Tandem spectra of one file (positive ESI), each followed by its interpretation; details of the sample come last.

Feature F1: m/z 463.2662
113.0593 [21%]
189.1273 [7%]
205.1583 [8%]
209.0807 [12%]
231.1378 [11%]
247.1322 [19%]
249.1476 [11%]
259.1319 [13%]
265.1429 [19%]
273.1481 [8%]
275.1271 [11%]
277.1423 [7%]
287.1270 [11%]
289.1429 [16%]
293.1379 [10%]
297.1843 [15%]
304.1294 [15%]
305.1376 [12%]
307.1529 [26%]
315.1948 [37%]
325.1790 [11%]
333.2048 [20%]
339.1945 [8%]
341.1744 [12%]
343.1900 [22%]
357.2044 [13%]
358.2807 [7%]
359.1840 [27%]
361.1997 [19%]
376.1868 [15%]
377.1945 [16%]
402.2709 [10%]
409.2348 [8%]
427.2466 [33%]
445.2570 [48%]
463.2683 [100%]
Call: C26H39O7+; most likely C26H38O7 as [M+H]+. No structure assigned. Confidence 0.81. tR 294 s.
Peaks: 113.0593 C6H9O2+; 189.1273 C13H17O+; 205.1583 C14H21O+; 209.0807 C11H13O4+; 231.1378 C15H19O2+; 247.1322 C15H19O3+; 249.1476 C15H21O3+; 259.1319 C16H19O3+; 265.1429 C15H21O4+; 273.1481 C17H21O3+; 275.1271 C16H19O4+; 277.1423 C16H21O4+; 287.1270 C17H19O4+; 289.1429 C17H21O4+; 293.1379 C16H21O5+; 297.1843 C20H25O2+; 304.1294 C17H20O5+•; 305.1376 C17H21O5+; 307.1529 C17H23O5+; 315.1948 C20H27O3+; 333.2048 C20H29O4+; 343.1900 C21H27O4+; 357.2044 C22H29O4+; 359.1840 C21H27O5+; 361.1997 C21H29O5+; 376.1868 C21H28O6+•; 377.1945 C21H29O6+ (loss of C5H10O); 409.2348 C26H33O4+ (loss of 3 H2O); 427.2466 C26H35O5+ (loss of 2 H2O); 445.2570 C26H37O6+ (loss of H2O); 463.2683 C26H39O7+ (precursor)

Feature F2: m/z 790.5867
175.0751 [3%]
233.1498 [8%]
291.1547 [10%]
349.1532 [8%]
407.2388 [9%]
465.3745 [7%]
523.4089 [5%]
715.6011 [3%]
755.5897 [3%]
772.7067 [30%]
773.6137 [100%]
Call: Composition C39H84NO14+; not identified further. This scan alone may not settle the call. Some main peaks are unassigned, so the spectrum may be mixed. tR 295 s.

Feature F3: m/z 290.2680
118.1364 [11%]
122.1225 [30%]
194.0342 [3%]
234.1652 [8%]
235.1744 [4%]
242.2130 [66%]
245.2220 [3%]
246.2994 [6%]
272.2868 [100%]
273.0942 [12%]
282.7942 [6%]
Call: Tentative composition C16H36NO3+. This scan alone may not settle the call. Some main peaks are unassigned, so the spectrum may be mixed. tR 296 s.

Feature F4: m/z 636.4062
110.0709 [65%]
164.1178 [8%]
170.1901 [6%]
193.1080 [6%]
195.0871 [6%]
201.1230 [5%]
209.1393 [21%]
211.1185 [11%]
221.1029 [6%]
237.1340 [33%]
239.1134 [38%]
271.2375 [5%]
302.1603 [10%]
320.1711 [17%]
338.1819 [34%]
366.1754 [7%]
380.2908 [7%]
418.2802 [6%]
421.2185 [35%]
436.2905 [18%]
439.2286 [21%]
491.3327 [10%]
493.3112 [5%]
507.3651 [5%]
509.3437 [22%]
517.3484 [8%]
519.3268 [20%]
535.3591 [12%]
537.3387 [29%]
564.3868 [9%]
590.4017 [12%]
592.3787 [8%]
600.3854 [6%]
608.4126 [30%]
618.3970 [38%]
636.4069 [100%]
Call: C31H54N7O7+; most likely C31H53N7O7 as [M+H]+. No structure assigned. Confidence 0.78. tR 296 s.
Peaks: 110.0709 C5H8N3+; 164.1178 C9H14N3+; 170.1901 C11H24N+; 193.1080 C9H13N4O+; 195.0871 C8H11N4O2+; 201.1230 C9H17N2O3+; 209.1393 C10H17N4O+; 211.1185 C9H15N4O2+; 221.1029 C10H13N4O2+; 237.1340 C11H17N4O2+; 239.1134 C10H15N4O3+; 271.2375 C15H31N2O2+; 302.1603 C15H20N5O2+; 320.1711 C15H22N5O3+; 338.1819 C15H24N5O4+; 366.1754 C16H24N5O5+; 380.2908 C21H38N3O3+; 421.2185 C19H29N6O5+; 436.2905 C22H38N5O4+; 439.2286 C19H31N6O6+; 491.3327 C25H43N6O4+; 493.3112 C24H41N6O5+; 507.3651 C26H47N6O4+; 509.3437 C25H45N6O5+; 517.3484 C27H45N6O4+; 519.3268 C26H43N6O5+; 535.3591 C27H47N6O5+; 537.3387 C26H45N6O6+ (loss of C5H9NO); 590.4017 C30H52N7O5+ (loss of CH2O2); 592.3787 C29H50N7O6+ (loss of C2H4O); 600.3854 C31H50N7O5+ (loss of 2 H2O); 608.4126 C30H54N7O6+ (loss of CO); 618.3970 C31H52N7O6+ (loss of H2O); 636.4069 C31H54N7O7+ (precursor)

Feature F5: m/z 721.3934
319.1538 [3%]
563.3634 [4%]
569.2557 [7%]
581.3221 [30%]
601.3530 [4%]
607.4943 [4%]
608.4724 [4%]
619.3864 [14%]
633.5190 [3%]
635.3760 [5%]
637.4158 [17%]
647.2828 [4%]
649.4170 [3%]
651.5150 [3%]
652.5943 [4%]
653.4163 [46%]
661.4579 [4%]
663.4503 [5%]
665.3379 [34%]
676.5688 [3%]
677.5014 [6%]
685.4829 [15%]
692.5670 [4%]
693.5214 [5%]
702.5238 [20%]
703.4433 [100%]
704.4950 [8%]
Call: Tentative composition C43H53N4O6+. Some main peaks are unassigned, so the spectrum may be mixed. tR 297 s.

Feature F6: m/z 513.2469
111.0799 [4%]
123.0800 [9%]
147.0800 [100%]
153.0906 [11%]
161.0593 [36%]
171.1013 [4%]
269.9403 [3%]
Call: Ranked ion formulas (unconfirmed): C29H37O8+ (score 0.84, explains 90%). If C29H37O8+: main product ions: 161.0593 C10H9O2+, 153.0906 C9H13O2+, 147.0800 C10H11O+, 123.0800 C8H11O+. tR 298 s.

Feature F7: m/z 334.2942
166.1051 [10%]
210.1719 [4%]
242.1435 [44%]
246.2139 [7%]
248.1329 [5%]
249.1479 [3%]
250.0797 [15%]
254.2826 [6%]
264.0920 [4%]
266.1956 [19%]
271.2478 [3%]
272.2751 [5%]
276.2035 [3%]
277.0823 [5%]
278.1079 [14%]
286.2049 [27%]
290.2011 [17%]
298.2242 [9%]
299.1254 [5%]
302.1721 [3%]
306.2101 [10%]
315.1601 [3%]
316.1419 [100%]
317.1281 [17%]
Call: Tentative composition C18H40NO4+. This scan alone may not settle the call. Some main peaks are unassigned, so the spectrum may be mixed. tR 299 s.

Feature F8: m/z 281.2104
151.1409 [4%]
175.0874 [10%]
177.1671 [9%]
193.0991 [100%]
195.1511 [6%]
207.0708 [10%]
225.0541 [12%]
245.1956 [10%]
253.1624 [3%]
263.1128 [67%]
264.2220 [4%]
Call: Composition C17H29O3+; not identified further. This scan alone may not settle the call. Some main peaks are unassigned, so the spectrum may be mixed. tR 301 s.

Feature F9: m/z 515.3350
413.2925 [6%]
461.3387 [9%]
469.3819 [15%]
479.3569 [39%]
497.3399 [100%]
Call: Composition C31H47O6+; not identified further. This scan alone may not settle the call. Some main peaks are unassigned, so the spectrum may be mixed. tR 304 s.

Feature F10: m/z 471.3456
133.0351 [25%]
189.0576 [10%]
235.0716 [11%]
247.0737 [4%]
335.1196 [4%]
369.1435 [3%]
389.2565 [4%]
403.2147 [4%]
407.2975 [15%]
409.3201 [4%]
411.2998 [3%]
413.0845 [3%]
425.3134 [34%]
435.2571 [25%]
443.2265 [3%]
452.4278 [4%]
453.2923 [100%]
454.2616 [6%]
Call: Tentative composition C30H47O4+. Some main peaks are unassigned, so the spectrum may be mixed. tR 313 s.

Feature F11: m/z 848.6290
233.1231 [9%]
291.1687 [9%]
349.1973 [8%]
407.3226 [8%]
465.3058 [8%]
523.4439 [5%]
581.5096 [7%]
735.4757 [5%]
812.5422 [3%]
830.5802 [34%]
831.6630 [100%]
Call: Composition C42H90NO15+; not identified further. This scan alone may not settle the call. Some main peaks are unassigned, so the spectrum may be mixed. tR 315 s.

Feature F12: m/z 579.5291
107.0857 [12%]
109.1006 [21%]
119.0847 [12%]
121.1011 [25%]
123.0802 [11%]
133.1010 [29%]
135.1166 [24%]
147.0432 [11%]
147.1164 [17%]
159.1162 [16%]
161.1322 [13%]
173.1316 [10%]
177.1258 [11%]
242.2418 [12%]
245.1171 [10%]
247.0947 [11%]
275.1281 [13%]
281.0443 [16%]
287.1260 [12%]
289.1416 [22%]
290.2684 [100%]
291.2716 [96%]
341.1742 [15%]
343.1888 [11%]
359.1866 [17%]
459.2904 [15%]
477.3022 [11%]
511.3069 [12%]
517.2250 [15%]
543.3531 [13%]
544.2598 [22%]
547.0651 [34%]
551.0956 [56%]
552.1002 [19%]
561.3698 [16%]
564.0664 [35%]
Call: The ion at 290.2684 would be the monomer if this is a proton-bound dimer. By mass alone: 173.1316 C13H17+, 161.1322 C12H17+, 159.1162 C12H15+, 147.1164 C11H15+, 135.1166 C10H15+, 133.1010 C10H13+, 123.0802 C8H11O+, 121.1011 C9H13+, 119.0847 C9H11+, 109.1006 C8H13+, 107.0857 C8H11+. tR 323 s.

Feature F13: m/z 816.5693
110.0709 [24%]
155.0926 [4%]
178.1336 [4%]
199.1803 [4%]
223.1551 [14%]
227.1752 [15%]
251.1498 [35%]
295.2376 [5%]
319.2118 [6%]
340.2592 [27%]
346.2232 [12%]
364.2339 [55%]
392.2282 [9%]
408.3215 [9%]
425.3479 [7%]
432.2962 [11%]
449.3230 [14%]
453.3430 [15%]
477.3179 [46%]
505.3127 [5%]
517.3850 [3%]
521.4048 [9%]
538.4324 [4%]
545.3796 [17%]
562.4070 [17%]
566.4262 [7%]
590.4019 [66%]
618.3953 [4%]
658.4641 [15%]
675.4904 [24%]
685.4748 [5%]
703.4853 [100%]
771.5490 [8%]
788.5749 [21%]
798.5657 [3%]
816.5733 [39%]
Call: Neutral losses: CO to 788.5749. By mass alone: 110.0709 C5H8N3+. tR 323 s.

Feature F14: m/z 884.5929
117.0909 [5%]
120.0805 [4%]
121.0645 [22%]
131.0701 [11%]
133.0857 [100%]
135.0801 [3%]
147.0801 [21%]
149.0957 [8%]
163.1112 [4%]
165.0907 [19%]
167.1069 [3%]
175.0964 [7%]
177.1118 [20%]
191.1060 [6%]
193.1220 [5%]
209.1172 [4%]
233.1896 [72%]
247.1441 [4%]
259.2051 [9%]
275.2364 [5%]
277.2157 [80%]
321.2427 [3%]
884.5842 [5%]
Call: C44H86NO16+; most likely C44H82O16 as [M+NH4]+. No structure assigned. Confidence 0.72. tR 330 s.
Ranked candidates for C44H82O16 [M+NH4]+: CC(C)(C)CC(C)(C)c1ccc(OCCOCCOCCOCCOCCOCCOCCOCCOCCOCCOCCOCCOCCOCCOCCO)cc1 (0.42); CCCCCCCCc1ccc(OCCOCCOCCOCCOCCOCCOCCOCCOCCOCCOCCOCCOCCOCCOCCO)cc1 (0.12); something else (0.46)
Peaks: 117.0909 C6H13O2+; 121.0645 C8H9O+; 131.0701 C6H11O3+; 133.0857 C6H13O3+; 147.0801 C10H11O+; 149.0957 C10H13O+; 163.1112 C11H15O+; 165.0907 C10H13O2+; 175.0964 C8H15O4+; 177.1118 C8H17O4+; 191.1060 C12H15O2+; 193.1220 C12H17O2+; 209.1172 C12H17O3+; 233.1896 C16H25O+; 259.2051 C18H27O+; 275.2364 C19H31O+; 277.2157 C18H29O2+; 884.5842 C44H86NO16+ (precursor)

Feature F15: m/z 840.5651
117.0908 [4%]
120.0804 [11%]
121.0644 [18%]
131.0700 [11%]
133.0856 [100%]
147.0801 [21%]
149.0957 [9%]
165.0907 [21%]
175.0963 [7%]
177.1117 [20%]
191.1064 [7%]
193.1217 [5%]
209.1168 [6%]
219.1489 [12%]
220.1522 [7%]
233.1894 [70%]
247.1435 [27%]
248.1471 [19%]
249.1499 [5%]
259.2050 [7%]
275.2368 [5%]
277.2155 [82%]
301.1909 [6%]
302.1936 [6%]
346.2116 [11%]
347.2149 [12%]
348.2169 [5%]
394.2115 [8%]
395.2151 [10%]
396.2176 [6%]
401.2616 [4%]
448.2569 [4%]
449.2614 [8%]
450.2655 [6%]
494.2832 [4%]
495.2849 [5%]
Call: C42H82NO15+; most likely C42H78O15 as [M+NH4]+. No structure assigned. Confidence 0.85. tR 335 s.
Ranked candidates for C42H78O15 [M+NH4]+: Triton X-100.14, CC(C)(C)CC(C)(C)c1ccc(OCCOCCOCCOCCOCCOCCOCCOCCOCCOCCOCCOCCOCCOCCO)cc1 (0.45); CCCCCCCCc1ccc(OCCOCCOCCOCCOCCOCCOCCOCCOCCOCCOCCOCCOCCOCCO)cc1 (0.15); something else (0.40)
Peaks: 117.0908 C6H13O2+; 121.0644 C8H9O+; 131.0700 C6H11O3+; 133.0856 C6H13O3+; 147.0801 C10H11O+; 149.0957 C10H13O+; 165.0907 C10H13O2+; 175.0963 C8H15O4+; 177.1117 C8H17O4+; 191.1064 C12H15O2+; 193.1217 C12H17O2+; 209.1168 C12H17O3+; 233.1894 C16H25O+; 259.2050 C18H27O+; 275.2368 C19H31O+; 277.2155 C18H29O2+; 346.2116 C21H30O4+•

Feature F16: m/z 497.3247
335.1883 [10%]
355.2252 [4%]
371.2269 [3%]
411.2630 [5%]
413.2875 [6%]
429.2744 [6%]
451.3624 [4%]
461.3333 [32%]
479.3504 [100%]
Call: Tentative composition C31H45O5+. This scan alone may not settle the call. Some main peaks are unassigned, so the spectrum may be mixed. tR 337 s.

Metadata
Source given for the study: soil microbial community
MS platform: LTQ Orbitrap Velos Pro
Sample: method: LC-MS/MS positive mode, reversed-phase lipidomics; time: 0 min after wet-up; material: arid grassland soil; treatment: dry soil, no rewetting
Title: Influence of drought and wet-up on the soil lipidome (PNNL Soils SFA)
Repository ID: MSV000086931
